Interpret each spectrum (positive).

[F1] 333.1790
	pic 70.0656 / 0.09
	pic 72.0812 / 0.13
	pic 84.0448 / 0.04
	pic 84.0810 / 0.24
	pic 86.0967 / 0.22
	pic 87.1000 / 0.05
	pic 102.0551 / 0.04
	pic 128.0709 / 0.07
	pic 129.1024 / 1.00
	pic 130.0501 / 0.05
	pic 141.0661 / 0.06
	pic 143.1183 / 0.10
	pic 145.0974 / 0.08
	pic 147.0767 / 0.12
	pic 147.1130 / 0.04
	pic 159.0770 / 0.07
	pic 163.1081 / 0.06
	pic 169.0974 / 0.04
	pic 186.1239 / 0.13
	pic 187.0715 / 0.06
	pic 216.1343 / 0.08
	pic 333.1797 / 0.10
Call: Ion C13H25N4O6+, likely [M+H]+ of C13H24N4O6; structure open. This scan alone may not settle the call. Confidence 0.86. Elutes at 38 s.
Annotated peaks: 70.0656 C4H8N+; 72.0812 C4H10N+; 84.0810 C5H10N+; 86.0967 C5H12N+; 128.0709 C6H10NO2+; 129.1024 C6H13N2O+; 130.0501 C5H8NO3+; 141.0661 C6H9N2O2+; 143.1183 C7H15N2O+; 145.0974 C6H13N2O2+; 147.0767 C5H11N2O3+; 147.1130 C6H15N2O2+; 159.0770 C6H11N2O3+; 163.1081 C6H15N2O3+; 169.0974 C8H13N2O2+; 186.1239 C8H16N3O2+; 187.0715 C7H11N2O4+; 216.1343 C9H18N3O3+; 333.1797 C13H25N4O6+ (precursor)

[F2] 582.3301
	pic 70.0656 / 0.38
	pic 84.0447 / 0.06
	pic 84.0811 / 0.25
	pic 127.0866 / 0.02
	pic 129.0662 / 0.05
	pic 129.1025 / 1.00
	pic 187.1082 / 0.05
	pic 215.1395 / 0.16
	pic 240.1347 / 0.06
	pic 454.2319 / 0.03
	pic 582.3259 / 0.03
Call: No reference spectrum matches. Ranked ion formulas (unconfirmed): C31H44N5O6+ 0.14. By mass alone: 129.1025 C6H13N2O+, 129.0662 C5H9N2O2+, 84.0811 C5H10N+, 84.0447 C4H6NO+, 70.0656 C4H8N+. Commonly read as 84.0811 (lysine or pipecolate immonium), 70.0656 (proline immonium), though other structures fit. Elutes at 68 s.

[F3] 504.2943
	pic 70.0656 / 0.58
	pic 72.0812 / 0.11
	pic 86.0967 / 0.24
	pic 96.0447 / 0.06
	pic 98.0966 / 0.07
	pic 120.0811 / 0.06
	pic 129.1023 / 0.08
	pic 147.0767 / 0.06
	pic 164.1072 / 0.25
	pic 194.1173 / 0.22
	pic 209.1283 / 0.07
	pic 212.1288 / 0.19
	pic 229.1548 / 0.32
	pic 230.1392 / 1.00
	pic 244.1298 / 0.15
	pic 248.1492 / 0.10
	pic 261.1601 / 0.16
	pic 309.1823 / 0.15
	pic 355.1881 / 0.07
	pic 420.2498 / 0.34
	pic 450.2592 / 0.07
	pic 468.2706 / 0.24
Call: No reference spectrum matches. Ranked ion formulas (unconfirmed): C23H42N3O9+ 0.10. By mass alone: 164.1072 C10H14NO+, 147.0767 C5H11N2O3+, 120.0811 C8H10N+, 98.0966 C6H12N+, 96.0447 C5H6NO+, 86.0967 C5H12N+, 72.0812 C4H10N+, 70.0656 C4H8N+. Commonly read as 86.0967 (leucine or isoleucine immonium), 70.0656 (proline immonium), though other structures fit. Elutes at 225 s.

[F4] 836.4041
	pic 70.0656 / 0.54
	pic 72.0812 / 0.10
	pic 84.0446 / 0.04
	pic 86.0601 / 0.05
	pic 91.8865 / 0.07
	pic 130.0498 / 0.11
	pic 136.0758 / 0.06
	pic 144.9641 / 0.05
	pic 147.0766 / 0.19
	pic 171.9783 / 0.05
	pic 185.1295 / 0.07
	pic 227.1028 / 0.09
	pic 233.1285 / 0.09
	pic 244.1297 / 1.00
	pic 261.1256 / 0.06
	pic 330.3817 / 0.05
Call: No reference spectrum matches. No confident formula. By mass alone: 147.0766 C5H11N2O3+, 130.0498 C5H8NO3+, 86.0601 C4H8NO+, 72.0812 C4H10N+, 70.0656 C4H8N+. Commonly read as 70.0656 (proline immonium), though other structures fit. Elutes at 259 s.

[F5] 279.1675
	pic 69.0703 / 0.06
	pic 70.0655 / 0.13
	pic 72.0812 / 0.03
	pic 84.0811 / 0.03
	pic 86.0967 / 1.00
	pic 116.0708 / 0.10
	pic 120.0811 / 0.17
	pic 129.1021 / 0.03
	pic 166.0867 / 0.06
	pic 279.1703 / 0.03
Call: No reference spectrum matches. Ranked ion formulas (unconfirmed): C10H23N4O5+ 0.34. By mass alone: 116.0708 C5H10NO2+, 86.0967 C5H12N+, 70.0655 C4H8N+, 69.0703 C5H9+. Commonly read as 86.0967 (leucine or isoleucine immonium), though other structures fit. Elutes at 173 s.

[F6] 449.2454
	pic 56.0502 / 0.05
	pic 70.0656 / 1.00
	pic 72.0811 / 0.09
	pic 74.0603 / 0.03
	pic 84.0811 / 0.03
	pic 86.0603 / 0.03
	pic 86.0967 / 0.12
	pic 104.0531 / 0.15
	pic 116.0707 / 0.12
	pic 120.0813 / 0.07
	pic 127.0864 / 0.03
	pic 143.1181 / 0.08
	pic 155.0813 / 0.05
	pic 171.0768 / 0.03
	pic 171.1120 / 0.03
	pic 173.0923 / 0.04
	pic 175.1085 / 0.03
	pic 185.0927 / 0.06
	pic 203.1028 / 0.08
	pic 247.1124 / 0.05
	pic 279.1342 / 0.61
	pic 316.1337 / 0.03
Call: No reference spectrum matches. Ranked ion formulas (unconfirmed): C27H33N2O4+ 0.20. By mass alone: 143.1181 C7H15N2O+, 120.0813 C8H10N+, 116.0707 C5H10NO2+, 86.0967 C5H12N+, 72.0811 C4H10N+, 70.0656 C4H8N+, 56.0502 C3H6N+. Commonly read as 70.0656 (proline immonium), though other structures fit. Elutes at 183 s.

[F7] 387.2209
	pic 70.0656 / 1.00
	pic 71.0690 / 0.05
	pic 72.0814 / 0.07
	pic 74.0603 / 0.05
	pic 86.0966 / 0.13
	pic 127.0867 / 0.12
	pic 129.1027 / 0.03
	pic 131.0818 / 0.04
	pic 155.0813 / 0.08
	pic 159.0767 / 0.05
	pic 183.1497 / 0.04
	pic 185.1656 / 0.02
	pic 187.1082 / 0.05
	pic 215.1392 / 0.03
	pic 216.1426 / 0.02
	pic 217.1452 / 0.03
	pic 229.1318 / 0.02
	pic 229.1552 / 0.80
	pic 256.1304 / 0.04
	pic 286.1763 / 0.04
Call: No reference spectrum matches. No confident formula. By mass alone: 159.0767 C6H11N2O3+, 127.0867 C6H11N2O+, 86.0966 C5H12N+, 72.0814 C4H10N+, 70.0656 C4H8N+. Commonly read as 70.0656 (proline immonium), though other structures fit. Elutes at 105 s.

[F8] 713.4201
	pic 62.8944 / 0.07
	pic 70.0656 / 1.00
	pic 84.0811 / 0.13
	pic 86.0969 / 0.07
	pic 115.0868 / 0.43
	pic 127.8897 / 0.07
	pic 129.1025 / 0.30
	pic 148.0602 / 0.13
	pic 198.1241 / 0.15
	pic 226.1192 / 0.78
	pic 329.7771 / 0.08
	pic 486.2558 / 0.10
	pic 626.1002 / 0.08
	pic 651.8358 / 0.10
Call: Ion C32H57N8O10+, likely [M+H]+ of C32H56N8O10; structure open. Likely class: Carboxylic acids and derivatives. Confidence 0.83. Elutes at 137 s.
Annotated peaks: 70.0656 C4H8N+; 84.0811 C5H10N+; 86.0969 C5H12N+; 115.0868 C5H11N2O+; 129.1025 C6H13N2O+; 148.0602 C5H10NO4+; 198.1241 C9H16N3O2+; 226.1192 C10H16N3O3+; 486.2558 C21H36N5O8+

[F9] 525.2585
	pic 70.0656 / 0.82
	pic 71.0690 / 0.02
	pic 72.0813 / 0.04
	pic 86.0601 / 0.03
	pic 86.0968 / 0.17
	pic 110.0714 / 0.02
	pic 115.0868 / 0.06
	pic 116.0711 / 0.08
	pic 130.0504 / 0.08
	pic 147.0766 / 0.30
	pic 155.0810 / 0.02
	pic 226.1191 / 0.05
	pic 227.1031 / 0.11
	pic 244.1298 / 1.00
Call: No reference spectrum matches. No confident formula. By mass alone: 147.0766 C5H11N2O3+, 130.0504 C5H8NO3+, 116.0711 C5H10NO2+, 115.0868 C5H11N2O+, 86.0968 C5H12N+, 70.0656 C4H8N+. Commonly read as 86.0968 (leucine or isoleucine immonium), 70.0656 (proline immonium), though other structures fit. Elutes at 228 s.

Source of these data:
Mass spectrometer: Q Exactive
Preparation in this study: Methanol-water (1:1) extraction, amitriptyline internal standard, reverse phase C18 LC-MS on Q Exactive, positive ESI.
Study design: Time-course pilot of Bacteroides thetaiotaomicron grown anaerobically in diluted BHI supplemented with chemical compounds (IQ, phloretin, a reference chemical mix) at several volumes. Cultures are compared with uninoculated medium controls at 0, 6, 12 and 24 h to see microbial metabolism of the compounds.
Extract: methanol-water (1:1)
Time: 24 h
Medium: diluted BHI
Run type: medium control
Method: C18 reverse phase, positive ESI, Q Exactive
Setting: anaerobic
Treatment: IQ
Study: Bacteroides thetaiotaomicron
MassIVE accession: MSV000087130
